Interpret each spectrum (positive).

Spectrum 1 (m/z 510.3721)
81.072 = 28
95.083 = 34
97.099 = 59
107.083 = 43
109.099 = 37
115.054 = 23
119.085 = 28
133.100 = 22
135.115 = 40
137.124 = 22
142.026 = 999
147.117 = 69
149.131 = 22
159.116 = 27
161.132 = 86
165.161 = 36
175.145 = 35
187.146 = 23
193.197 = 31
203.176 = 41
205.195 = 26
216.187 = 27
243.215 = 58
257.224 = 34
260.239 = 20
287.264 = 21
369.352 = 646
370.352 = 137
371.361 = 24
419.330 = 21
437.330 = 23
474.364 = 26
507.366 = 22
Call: Likely CC(C)CCCC(C)C1CCC2C3CC=C4CC(OP(=O)(O)OCCN)CCC4(C)C3CCC12C or a close isomer (C29H52NO4P, [M+H]+). Confidence 0.75. Retention time: 6.3 min.
Structure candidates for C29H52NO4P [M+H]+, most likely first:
- CC(C)CCCC(C)C1CCC2C3CC=C4CC(OP(=O)(O)OCCN)CCC4(C)C3CCC12C, p=35%
- not listed, p=65%
Peak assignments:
- 161.132 = C12H17+
- 142.026 = C2H9NO4P+

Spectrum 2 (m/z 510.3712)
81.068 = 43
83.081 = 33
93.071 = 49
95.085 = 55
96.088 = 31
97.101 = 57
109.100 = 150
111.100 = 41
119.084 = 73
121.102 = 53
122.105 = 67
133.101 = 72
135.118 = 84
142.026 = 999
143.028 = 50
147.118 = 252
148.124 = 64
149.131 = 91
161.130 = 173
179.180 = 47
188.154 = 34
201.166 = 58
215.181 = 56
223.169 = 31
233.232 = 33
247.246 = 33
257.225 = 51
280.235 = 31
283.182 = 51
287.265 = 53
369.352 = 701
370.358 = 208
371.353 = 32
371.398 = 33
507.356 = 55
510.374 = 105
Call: Likely CC(C)CCCC(C)C1CCC2C3CC=C4CC(OP(=O)(O)OCCN)CCC4(C)C3CCC12C or a close isomer (C29H52NO4P, [M+H]+). Retention time: 6.3 min.

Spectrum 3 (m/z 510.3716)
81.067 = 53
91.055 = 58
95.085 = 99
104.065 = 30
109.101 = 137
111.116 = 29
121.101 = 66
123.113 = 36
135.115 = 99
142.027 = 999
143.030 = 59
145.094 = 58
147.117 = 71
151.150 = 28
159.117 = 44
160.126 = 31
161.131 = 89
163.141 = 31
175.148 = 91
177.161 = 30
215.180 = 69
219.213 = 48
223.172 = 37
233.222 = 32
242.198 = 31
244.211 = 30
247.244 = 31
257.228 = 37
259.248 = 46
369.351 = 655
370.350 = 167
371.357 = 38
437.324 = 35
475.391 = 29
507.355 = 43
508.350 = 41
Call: Ion formula C29H53NO4P+; adduct and structure open. This scan alone may not settle the call. Retention time: 6.3 min.

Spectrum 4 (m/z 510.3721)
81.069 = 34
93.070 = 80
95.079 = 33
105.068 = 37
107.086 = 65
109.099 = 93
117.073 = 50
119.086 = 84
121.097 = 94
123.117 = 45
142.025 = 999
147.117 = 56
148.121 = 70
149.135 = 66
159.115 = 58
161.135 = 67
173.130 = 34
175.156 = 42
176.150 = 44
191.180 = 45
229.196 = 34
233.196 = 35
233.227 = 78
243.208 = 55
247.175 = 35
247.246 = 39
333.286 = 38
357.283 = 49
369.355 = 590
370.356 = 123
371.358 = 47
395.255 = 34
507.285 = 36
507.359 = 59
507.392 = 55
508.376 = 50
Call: Tentatively CC(C)CCCC(C)C1CCC2C3CC=C4CC(OP(=O)(O)OCCN)CCC4(C)C3CCC12C or a related isomer (C29H52NO4P, [M+H]+). This scan alone may not settle the call. Confidence 0.68. Retention time: 6.3 min.
Structure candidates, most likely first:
- CC(C)CCCC(C)C1CCC2C3CC=C4CC(OP(=O)(O)OCCN)CCC4(C)C3CCC12C as [M+H]+, p=20%
- CC(C)CCCC(C)C1CCC2C3CC=C4CC(OP5(=O)OCCO5)CCC4(C)C3CCC12C as [M+NH4]+, p=5%
- not listed, p=75%
Peak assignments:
- 142.025 = C2H9NO4P+
- 123.117 = C9H15+
- 119.086 = C9H11+
- 107.086 = C8H11+
- 93.070 = C7H9+

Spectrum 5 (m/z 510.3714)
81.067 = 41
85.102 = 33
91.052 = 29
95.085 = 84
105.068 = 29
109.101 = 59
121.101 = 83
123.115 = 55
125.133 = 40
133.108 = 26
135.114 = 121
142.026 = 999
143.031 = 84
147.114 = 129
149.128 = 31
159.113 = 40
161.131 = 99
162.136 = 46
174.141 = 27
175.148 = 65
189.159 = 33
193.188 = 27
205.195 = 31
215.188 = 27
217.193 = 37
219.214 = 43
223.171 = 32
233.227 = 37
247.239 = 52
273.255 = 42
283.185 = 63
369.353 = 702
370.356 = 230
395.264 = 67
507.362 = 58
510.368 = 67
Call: Ion formula C29H53NO4P+; adduct and structure open. This scan alone may not settle the call. Retention time: 6.3 min.

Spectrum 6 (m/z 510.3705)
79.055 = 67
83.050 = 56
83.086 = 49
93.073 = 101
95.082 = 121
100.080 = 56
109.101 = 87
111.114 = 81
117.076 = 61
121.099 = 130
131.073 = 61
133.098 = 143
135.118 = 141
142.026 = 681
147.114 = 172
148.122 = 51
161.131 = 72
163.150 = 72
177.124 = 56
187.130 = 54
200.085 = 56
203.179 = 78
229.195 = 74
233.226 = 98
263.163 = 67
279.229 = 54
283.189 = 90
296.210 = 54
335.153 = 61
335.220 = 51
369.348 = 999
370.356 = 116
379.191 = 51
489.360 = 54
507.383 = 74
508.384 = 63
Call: Likely CC(C)CCCC(C)C1CCC2C3CC=C4CC(OP(=O)(O)OCCN)CCC4(C)C3CCC12C or a close isomer (C29H52NO4P, [M+H]+). Confidence 0.74. Retention time: 6.3 min.
Structure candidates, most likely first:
- CC(C)CCCC(C)C1CCC2C3CC=C4CC(OP(=O)(O)OCCN)CCC4(C)C3CCC12C as [M+H]+, p=31%
- CC(C)CCCC(C)C1CCC2C3CC=C4CC(OP5(=O)OCCO5)CCC4(C)C3CCC12C as [M+NH4]+, p=8%
- not listed, p=61%
Peak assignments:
- 369.348 = C27H45+
- 233.226 = C17H29+
- 203.179 = C15H23+
- 161.131 = C12H17+
- 142.026 = C2H9NO4P+
- 109.101 = C8H13+
- 83.086 = C6H11+
- 83.050 = C5H7O+

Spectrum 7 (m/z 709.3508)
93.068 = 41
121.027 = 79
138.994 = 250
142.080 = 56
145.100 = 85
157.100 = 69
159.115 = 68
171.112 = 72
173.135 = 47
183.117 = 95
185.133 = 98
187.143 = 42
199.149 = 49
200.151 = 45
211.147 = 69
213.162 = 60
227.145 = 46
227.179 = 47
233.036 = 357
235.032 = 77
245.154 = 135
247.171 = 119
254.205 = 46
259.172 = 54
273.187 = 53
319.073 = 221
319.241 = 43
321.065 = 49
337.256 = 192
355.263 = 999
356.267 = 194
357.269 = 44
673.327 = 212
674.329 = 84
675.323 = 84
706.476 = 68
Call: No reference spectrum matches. Formula: undetermined. Precursor loses 2 H2O to 673.327. Low-mass fragments fit 171.112 C8H15N2O2+, 159.115 C12H15+, 157.100 C12H13+, 145.100 C11H13+. Retention time: 6.4 min.

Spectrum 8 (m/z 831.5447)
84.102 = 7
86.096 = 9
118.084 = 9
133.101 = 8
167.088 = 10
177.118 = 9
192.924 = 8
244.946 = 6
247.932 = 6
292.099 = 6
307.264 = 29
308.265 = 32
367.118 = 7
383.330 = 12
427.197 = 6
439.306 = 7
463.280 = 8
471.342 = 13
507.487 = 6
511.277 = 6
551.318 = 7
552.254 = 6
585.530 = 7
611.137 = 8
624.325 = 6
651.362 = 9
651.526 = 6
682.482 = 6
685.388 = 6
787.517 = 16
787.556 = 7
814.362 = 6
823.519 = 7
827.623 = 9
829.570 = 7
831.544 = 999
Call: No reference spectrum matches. Formula: undetermined. Low-mass fragments fit 133.101 C10H13+, 86.096 C5H12N+. Retention time: 6.4 min.

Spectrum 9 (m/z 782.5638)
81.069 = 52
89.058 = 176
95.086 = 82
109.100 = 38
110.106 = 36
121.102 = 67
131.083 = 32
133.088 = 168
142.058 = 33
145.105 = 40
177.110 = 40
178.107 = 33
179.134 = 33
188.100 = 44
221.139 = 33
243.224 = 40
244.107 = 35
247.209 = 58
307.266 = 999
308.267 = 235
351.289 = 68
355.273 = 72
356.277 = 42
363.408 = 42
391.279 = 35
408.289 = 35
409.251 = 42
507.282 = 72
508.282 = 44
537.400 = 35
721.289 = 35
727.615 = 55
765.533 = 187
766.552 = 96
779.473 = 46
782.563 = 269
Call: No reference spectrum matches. Formula: undetermined. Precursor loses NH3 to 765.533. Low-mass fragments fit 95.086 C7H11+, 81.069 C6H9+. Retention time: 6.4 min.

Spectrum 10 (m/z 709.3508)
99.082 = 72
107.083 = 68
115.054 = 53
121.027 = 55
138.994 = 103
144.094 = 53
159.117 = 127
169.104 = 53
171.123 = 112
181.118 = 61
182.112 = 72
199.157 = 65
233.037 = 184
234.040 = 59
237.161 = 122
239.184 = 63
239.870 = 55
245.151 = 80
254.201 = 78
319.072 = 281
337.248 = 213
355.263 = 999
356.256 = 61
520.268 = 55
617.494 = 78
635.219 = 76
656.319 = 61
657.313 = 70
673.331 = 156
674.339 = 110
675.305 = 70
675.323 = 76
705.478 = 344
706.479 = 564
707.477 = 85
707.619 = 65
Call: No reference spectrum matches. Formula: undetermined. Low-mass fragments fit 171.123 C7H15N4O+, 159.117 C12H15+, 115.054 C9H7+. Retention time: 6.4 min.

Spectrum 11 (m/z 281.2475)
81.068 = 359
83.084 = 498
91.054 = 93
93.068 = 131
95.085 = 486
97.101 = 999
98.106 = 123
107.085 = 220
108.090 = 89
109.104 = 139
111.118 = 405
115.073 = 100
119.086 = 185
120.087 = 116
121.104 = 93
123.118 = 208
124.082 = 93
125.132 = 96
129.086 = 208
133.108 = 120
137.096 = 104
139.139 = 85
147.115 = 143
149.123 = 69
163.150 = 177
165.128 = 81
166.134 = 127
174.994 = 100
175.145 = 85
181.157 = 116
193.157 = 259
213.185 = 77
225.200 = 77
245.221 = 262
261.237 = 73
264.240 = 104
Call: Ion formula C18H33O2+; adduct and structure open. This scan alone may not settle the call. Retention time: 6.5 min.

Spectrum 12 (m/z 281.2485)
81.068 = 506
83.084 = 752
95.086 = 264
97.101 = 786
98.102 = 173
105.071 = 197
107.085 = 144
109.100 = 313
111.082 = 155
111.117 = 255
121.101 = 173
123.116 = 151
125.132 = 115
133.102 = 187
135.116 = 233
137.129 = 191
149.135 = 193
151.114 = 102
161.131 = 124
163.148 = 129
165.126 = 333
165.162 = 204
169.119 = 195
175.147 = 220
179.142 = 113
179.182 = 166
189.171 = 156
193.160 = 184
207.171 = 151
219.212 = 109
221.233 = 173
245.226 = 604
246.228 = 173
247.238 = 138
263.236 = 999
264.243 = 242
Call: Ion formula C18H33O2+; adduct and structure open. This scan alone may not settle the call. Confidence 0.97. Retention time: 6.5 min.
Peak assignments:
- 263.236 = C18H31O+ loss of H2O
- 245.226 = C18H29+ loss of 2 H2O
- 179.142 = C12H19O+
- 165.126 = C11H17O+
- 135.116 = C10H15+
- 125.132 = C9H17+
- 123.116 = C9H15+
- 121.101 = C9H13+
- 109.100 = C8H13+
- 107.085 = C8H11+
- 97.101 = C7H13+
- 83.084 = C6H11+

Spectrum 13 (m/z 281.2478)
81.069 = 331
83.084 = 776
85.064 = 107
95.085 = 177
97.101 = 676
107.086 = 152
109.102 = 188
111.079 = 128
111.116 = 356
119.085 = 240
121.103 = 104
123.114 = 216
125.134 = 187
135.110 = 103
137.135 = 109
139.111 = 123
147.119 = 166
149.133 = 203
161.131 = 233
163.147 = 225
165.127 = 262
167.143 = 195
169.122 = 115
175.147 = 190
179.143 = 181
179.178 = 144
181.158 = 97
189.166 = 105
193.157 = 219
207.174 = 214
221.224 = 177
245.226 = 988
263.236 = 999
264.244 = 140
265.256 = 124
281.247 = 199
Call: Likely formula C18H32O2 ([M+H]+, ion C18H33O2+). Confidence 0.83. Retention time: 6.5 min.
Peak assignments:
- 281.247 = C18H33O2+ (precursor)
- 263.236 = C18H31O+ loss of H2O
- 245.226 = C18H29+ loss of 2 H2O
- 207.174 = C14H23O+ loss of C4H10O
- 193.157 = C13H21O+ loss of C5H12O
- 181.158 = C12H21O+
- 179.178 = C13H23+
- 179.143 = C12H19O+
- 167.143 = C11H19O+
- 165.127 = C11H17O+
- 163.147 = C12H19+
- 149.133 = C11H17+
- 139.111 = C9H15O+
- 119.085 = C9H11+
- 111.116 = C8H15+
- 111.079 = C7H11O+
- 107.086 = C8H11+
- 97.101 = C7H13+
- 95.085 = C7H11+
- 85.064 = C5H9O+
- 83.084 = C6H11+
- 81.069 = C6H9+

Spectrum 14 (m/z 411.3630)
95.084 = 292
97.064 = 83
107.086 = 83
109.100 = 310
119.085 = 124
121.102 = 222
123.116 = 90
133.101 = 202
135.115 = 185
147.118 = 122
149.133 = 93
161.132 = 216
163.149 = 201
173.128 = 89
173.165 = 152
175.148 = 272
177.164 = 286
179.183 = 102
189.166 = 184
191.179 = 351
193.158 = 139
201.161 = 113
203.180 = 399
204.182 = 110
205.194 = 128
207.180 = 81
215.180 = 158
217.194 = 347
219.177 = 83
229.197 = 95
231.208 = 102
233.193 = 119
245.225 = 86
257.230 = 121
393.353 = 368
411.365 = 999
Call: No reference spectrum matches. Formula: undetermined. Low-mass fragments fit 173.165 C9H21N2O+, 161.132 C12H17+, 133.101 C10H13+, 123.116 C9H15+, 119.085 C9H11+, 109.100 C8H13+, 107.086 C8H11+, 95.084 C7H11+. Retention time: 6.5 min.

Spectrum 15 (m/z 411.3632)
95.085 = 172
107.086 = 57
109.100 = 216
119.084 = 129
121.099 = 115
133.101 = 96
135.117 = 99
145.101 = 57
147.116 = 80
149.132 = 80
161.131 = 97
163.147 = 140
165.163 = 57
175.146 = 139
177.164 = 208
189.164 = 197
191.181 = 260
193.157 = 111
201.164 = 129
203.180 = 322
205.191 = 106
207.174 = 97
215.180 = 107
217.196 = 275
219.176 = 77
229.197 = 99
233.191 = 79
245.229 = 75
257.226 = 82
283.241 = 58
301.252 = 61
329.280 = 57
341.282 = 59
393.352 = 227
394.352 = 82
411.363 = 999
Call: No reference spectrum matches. Formula: undetermined. Precursor loses H2O to 393.352. Low-mass fragments fit 165.163 C12H21+, 163.147 C12H19+, 161.131 C12H17+, 149.132 C11H17+, 147.116 C11H15+, 145.101 C11H13+, 135.117 C10H15+, 133.101 C10H13+, 119.084 C9H11+, 109.100 C8H13+, 95.085 C7H11+. Retention time: 6.6 min.

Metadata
Organism: Homo sapiens
Instrument: maXis
Extract: methanol-water (1:1)
Material: feces
Method: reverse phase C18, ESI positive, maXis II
Clinical group: liver cirrhosis
Data set: twin study
Repository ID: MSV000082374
